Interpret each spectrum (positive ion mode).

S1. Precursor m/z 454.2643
129.103; 123 / 155.081; 38 / 159.081; 43 / 176.111; 44 /
187.108; 69 / 215.138; 999 = C10H19N2O3+ / 216.137; 103 = C14H18NO+ / 222.116; 60 /
240.132; 152 = C11H18N3O3+ / 256.041; 42 / 266.018; 43 / 301.156; 39 /
337.198; 50 / 454.267; 90 = precursor
Result: Likely formula C21H35N5O6 ([M+H]+, ion C21H36N5O6+). Likely class: Polypeptides. This scan alone may not settle the call. (p = 0.92). It comes off at 3.1 min.
Structure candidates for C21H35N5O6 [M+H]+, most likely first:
  0.20 CC(C)C(NC(=O)C1CCCN1C(=O)C(CCCCN)NC(=O)C1CCC(=O)N1)C(=O)O (in silico)
  0.80 none of these

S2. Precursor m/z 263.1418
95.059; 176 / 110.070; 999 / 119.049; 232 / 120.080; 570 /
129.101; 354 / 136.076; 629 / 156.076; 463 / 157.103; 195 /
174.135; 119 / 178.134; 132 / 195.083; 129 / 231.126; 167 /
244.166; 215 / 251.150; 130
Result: Best ion formula, uncertain: C11H23N2O3S+. The call may need more than this one scan. It comes off at 3.6 min.

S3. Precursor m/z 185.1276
96.082; 115 / 101.073; 62 / 112.112; 999 = C7H14N+ (loss of C2H3NO2) / 113.034; 658 = C4H5N2O2+ (loss of C5H12) /
113.115; 128 / 114.091; 450 = C6H12NO+ (loss of C3H5NO) / 127.056; 56 / 128.058; 457 /
129.064; 80 / 140.108; 205 / 142.113; 47 / 157.131; 56 /
183.103; 63 / 185.126; 247 = precursor
Result: Likely formula C9H16N2O2 ([M+H]+, ion C9H17N2O2+). This scan alone may not settle the call. (p = 0.80). It comes off at 4.5 min.
Structure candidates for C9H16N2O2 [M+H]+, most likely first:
  0.09 3-methyl-6-(2-methylpropyl)piperazine-2,5-dione, CC(C)CC1NC(=O)C(C)NC1=O
  0.07 3-[(2S)-Butan-2-yl]-6-methylpiperazine-2,5-dione, CCC(C)C1NC(=O)C(C)NC1=O
  0.84 none of these

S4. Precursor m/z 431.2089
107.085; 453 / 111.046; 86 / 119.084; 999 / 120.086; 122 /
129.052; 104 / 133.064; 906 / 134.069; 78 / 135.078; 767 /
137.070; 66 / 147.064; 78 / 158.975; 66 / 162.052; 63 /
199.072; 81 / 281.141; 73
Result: Small ions: 119.084 C9H11+, 107.085 C8H11+. It comes off at 7.5 min.

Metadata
Acquired on: maXis
Sample metadata: run type: medium control; method: C18 reversed phase, ESI positive, maXis Q-TOF; medium: BHI liquid medium
Dataset: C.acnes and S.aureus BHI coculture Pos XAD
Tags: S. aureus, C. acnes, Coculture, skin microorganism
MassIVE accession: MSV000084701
